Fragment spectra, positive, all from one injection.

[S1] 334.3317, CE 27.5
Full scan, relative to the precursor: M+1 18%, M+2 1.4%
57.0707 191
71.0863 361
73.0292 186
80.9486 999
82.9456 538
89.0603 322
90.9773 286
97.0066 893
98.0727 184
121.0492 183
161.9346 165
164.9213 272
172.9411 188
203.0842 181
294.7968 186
Low-mass fragments fit 89.0603 C4H9O2+, 73.0292 C3H5O2+, 71.0863 C5H11+, 57.0707 C4H9+. Elutes at 3.2 min.

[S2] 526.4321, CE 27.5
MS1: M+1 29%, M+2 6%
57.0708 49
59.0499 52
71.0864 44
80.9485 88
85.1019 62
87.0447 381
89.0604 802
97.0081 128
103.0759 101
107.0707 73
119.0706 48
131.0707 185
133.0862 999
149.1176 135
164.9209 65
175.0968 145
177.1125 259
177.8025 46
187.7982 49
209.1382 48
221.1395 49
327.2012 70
Ion C27H60NO8+, likely [M+NH4]+ of C27H56O8; structure open. Class: Organooxygen compounds. Elutes at 3.2 min.
Assigned peaks: 57.0708 = C4H9+; 59.0499 = C3H7O+; 71.0864 = C5H11+; 85.1019 = C6H13+; 87.0447 = C4H7O2+; 103.0759 = C5H11O2+; 107.0707 = C4H11O3+; 119.0706 = C5H11O3+; 131.0707 = C6H11O3+; 149.1176 = C7H17O3+; 175.0968 = C8H15O4+
Candidates for C27H56O8 [M+NH4]+, with the chance of each: 26% CCCCCCCCCCCCCOCCOCCOCCOCCOCCOCCOCCO; 7% CC(C)CCCCCCCCCCOCCOCCOCCOCCOCCOCCOCCO; 4% CCCCCCCCCCCC(C)OCCOCCOCCOCCOCCOCCOCCO (in silico); 63% not listed

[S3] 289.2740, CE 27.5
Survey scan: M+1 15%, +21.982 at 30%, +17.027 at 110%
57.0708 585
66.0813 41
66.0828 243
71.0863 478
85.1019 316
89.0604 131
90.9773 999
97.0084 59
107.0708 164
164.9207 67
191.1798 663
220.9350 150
Ion C17H37O3+, likely [M+H]+ of C17H36O3; structure open. Class: Organooxygen compounds. Elutes at 3.2 min.
Assigned peaks: 57.0708 = C4H9+; 71.0863 = C5H11+; 85.1019 = C6H13+; 107.0708 = C4H11O3+; 191.1798 = C14H23+
Candidates for C17H36O3 [M+H]+, with the chance of each: 30% 2-(2-tridecoxyethoxy)ethanol, CCCCCCCCCCCCCOCCOCCO; 4% 2-[2-(11-methyldodecoxy)ethoxy]ethanol, CC(C)CCCCCCCCCCOCCOCCO; 66% not listed

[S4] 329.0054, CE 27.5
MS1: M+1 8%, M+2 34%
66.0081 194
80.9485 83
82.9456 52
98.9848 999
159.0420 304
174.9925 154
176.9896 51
Best ion formula, uncertain: C9H19Cl3O4P+. What was isolated is the M+2 isotope of that ion. Elutes at 3.2 min.

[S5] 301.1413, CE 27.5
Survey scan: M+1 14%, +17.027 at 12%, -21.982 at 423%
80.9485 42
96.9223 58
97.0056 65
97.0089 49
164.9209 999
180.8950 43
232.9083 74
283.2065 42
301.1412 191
Ion formula C16H22NaO4+; adduct and structure open. Another ion of the same compound would help confirm this. Much of the strong signal is not assigned to this ion. Elutes at 3.2 min.

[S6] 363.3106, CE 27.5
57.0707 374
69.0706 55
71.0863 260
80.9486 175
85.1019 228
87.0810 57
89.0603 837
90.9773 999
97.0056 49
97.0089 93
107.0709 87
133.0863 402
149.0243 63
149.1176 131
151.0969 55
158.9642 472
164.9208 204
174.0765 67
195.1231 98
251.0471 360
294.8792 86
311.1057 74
[M+H]+ of C20H42O5; a weak lead is 3,6,9,12-Tetraoxatetracosan-1-ol, CCCCCCCCCCCCOCCOCCOCCOCCO or something close to it. Class: Organooxygen compounds. The spectrum may be mixed. Elutes at 3.2 min.
Assigned peaks: 57.0707 = C4H9+; 69.0706 = C5H9+; 71.0863 = C5H11+; 85.1019 = C6H13+; 87.0810 = C5H11O+; 107.0709 = C4H11O3+; 149.1176 = C7H17O3+; 151.0969 = C6H15O4+; 195.1231 = C8H19O5+
Candidates for C20H42O5 [M+H]+, with the chance of each: 57% 3,6,9,12-Tetraoxatetracosan-1-ol, CCCCCCCCCCCCOCCOCCOCCOCCO; 4% 2-[2-[2-[2-(3-methylundecoxy)ethoxy]ethoxy]ethoxy]ethanol, CCCCCCCCC(C)CCOCCOCCOCCOCCO; 3% 2-[2-[2-[2-(5-methylundecoxy)ethoxy]ethoxy]ethoxy]ethanol, CCCCCCC(C)CCCCOCCOCCOCCOCCO; 36% not listed

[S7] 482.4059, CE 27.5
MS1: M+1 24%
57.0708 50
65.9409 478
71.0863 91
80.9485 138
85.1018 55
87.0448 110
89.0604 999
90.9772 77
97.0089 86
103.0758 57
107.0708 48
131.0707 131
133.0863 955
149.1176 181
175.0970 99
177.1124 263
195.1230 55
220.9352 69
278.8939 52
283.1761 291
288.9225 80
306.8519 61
Ion C25H56NO7+, likely [M+NH4]+ of C25H52O7; structure open. Class: Organooxygen compounds. Elutes at 3.2 min.
Assigned peaks: 57.0708 = C4H9+; 71.0863 = C5H11+; 85.1018 = C6H13+; 87.0448 = C4H7O2+; 103.0758 = C5H11O2+; 107.0708 = C4H11O3+; 131.0707 = C6H11O3+; 149.1176 = C7H17O3+; 175.0970 = C8H15O4+; 195.1230 = C8H19O5+; 283.1761 = C12H27O7+
Candidates for C25H52O7 [M+NH4]+, with the chance of each: 27% CCCCCCCCCCCCCOCCOCCOCCOCCOCCOCCO; 8% CCCCCCCCCCCC(C)OCCOCCOCCOCCOCCOCCO (in silico); 65% not listed

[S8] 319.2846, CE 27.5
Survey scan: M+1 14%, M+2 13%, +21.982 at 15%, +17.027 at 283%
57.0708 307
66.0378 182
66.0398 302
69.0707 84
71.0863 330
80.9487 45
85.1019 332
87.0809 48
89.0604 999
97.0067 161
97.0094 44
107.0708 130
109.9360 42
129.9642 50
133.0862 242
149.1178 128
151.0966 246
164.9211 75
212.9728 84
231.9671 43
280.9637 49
Ion C18H39O4+, likely [M+H]+ of C18H38O4; structure open. Class: Organooxygen compounds. Elutes at 3.2 min.
Assigned peaks: 57.0708 = C4H9+; 69.0707 = C5H9+; 71.0863 = C5H11+; 85.1019 = C6H13+; 87.0809 = C5H11O+; 107.0708 = C4H11O3+; 149.1178 = C7H17O3+; 151.0966 = C6H15O4+
Candidates for C18H38O4 [M+H]+, with the chance of each: 30% Triethylene Glycol Monododecyl Ether, CCCCCCCCCCCCOCCOCCOCCO; 70% not listed

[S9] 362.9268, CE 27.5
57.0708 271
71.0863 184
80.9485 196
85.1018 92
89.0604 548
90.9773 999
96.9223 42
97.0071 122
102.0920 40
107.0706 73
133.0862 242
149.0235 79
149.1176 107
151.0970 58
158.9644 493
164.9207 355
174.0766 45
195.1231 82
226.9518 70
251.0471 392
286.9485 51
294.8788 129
Probably not a sample metabolite as such: salt cluster ion, C5H5O10Na6+. The spectrum may be mixed. Elutes at 3.2 min.

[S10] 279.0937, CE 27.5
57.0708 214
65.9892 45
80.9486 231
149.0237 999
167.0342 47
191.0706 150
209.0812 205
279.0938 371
Best ion formula, uncertain: C18H16OP+. Much of the strong signal is not assigned to this ion. The spectrum may be mixed. Elutes at 3.2 min.

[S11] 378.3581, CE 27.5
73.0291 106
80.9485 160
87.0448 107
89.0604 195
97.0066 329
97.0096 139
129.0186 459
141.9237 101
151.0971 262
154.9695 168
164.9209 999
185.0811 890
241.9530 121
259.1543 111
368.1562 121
Best ion formula, uncertain: C21H48NO4+. Much of the strong signal is not assigned to this ion. The spectrum may be mixed. Elutes at 3.2 min.

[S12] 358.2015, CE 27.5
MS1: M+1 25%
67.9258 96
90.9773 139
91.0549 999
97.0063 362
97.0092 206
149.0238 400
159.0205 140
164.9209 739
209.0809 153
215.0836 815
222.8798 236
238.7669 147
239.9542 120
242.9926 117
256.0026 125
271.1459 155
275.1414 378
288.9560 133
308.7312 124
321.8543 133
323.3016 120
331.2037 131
Best ion formula, uncertain: C21H28NO4+. The call may need more than this one scan. Much of the strong signal is not assigned to this ion. Elutes at 3.2 min.

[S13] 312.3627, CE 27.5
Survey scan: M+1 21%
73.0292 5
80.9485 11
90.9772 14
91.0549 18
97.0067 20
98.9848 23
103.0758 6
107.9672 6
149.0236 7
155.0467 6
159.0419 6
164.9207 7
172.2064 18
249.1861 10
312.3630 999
Low-mass fragments fit 172.2064 C11H26N+, 103.0758 C5H11O2+, 91.0549 C7H7+, 73.0292 C3H5O2+. Elutes at 3.2 min.

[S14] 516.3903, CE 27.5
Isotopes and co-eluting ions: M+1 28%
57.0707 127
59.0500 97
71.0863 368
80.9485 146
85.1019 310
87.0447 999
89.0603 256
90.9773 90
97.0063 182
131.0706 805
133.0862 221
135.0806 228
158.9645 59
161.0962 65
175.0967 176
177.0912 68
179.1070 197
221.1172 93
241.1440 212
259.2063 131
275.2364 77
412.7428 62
Best ion formula, uncertain: C28H54NO7+. Elutes at 3.2 min.
Assigned peaks: 57.0707 = C4H9+; 59.0500 = C3H7O+; 71.0863 = C5H11+; 85.1019 = C6H13+; 87.0447 = C4H7O2+; 131.0706 = C6H11O3+; 135.0806 = C9H11O+; 161.0962 = C11H13O+; 175.0967 = C8H15O4+; 177.0912 = C11H13O2+; 179.1070 = C11H15O2+; 221.1172 = C13H17O3+; 241.1440 = C13H21O4+; 259.2063 = C18H27O+

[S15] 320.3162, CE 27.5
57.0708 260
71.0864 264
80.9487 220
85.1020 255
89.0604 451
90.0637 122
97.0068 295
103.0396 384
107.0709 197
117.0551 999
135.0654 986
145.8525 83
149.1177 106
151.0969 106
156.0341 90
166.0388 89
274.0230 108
Best ion formula, uncertain: C18H42NO3+. This scan alone may not settle the call. The spectrum may be mixed. Elutes at 3.3 min.

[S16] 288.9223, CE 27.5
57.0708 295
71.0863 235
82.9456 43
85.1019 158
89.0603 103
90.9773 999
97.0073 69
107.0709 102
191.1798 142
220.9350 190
Likely inorganic or metal-containing ion. This scan alone may not settle the call. The spectrum may be mixed. Elutes at 3.3 min.

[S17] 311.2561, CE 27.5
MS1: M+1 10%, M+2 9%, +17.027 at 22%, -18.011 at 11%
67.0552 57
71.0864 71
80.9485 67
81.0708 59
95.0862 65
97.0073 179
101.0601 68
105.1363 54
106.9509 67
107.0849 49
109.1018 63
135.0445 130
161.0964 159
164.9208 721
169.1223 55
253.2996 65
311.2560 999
Ion formula C17H36NaO3+; adduct and structure open. Another ion of the same compound would help confirm this. Elutes at 3.3 min.

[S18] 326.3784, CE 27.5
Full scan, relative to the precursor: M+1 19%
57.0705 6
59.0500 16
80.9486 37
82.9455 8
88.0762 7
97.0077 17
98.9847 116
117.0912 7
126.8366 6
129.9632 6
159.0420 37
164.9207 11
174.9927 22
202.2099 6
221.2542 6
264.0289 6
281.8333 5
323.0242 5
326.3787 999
Low-mass fragments fit 88.0762 C4H10NO+, 59.0500 C3H7O+, 57.0705 C4H9+. Elutes at 3.3 min.

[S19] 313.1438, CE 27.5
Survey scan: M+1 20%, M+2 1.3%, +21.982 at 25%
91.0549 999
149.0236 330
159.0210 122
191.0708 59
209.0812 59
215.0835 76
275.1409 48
Likely Benzyl butyl phthalate, CCCCOC(=O)c1ccccc1C(=O)OCc1ccccc1 or a close isomer (C19H20O4, [M+H]+). Class: Benzene and substituted derivatives. Elutes at 3.3 min.
Assigned peaks: 91.0549 = C7H7+; 149.0236 = C8H5O3+; 191.0708 = C11H11O3+; 209.0812 = C11H13O4+
Candidates for C19H20O4 [M+H]+, with the chance of each: 83% Benzyl butyl phthalate, CCCCOC(=O)c1ccccc1C(=O)OCc1ccccc1; 17% not listed

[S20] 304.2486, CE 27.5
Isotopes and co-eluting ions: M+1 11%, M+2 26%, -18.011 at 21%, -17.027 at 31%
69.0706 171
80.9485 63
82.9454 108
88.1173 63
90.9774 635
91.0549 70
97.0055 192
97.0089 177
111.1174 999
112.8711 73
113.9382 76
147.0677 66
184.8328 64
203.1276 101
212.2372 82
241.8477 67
Ion formula C16H34NO4+; adduct and structure open. This scan alone may not settle the call. Elutes at 3.3 min.

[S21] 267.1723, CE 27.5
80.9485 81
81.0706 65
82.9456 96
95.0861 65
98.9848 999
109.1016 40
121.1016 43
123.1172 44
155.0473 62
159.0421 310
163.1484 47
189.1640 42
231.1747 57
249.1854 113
Likely Tributyl phosphate, CCCCOP(=O)(OCCCC)OCCCC or a close isomer (C12H27O4P, [M+H]+). Class: Organic phosphoric acids and derivatives. The spectrum may be mixed. Elutes at 3.3 min.
Assigned peaks: 81.0706 = C6H9+; 95.0861 = C7H11+; 98.9848 = H4O4P+; 109.1016 = C8H13+; 121.1016 = C9H13+; 123.1172 = C9H15+; 155.0473 = C4H12O4P+; 163.1484 = C12H19+
Candidates for C12H27O4P [M+H]+, with the chance of each: 38% Tributyl phosphate, CCCCOP(=O)(OCCCC)OCCCC; 4% Triisobutyl phosphate, CC(C)COP(=O)(OCC(C)C)OCC(C)C; 58% not listed

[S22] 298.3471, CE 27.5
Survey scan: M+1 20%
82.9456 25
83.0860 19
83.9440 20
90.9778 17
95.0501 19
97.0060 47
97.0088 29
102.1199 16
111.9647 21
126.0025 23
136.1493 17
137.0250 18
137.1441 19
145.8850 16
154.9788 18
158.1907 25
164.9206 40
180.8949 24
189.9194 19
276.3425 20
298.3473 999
Best ion formula, uncertain: C20H44N+. Elutes at 3.3 min.

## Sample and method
Organism: Homo sapiens
MS platform: Thermo Q Exactive Orbitrap
Preparation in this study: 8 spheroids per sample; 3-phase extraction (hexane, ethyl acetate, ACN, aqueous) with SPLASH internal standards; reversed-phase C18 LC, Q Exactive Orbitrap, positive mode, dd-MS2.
Sample: time: day 12; material: Adipocyte spheroids; extract: hexane phase; strain: TERT-hWA; method: hexane phase; reversed phase C18; positive mode; treatment: adipogenic differentiation cocktail
Data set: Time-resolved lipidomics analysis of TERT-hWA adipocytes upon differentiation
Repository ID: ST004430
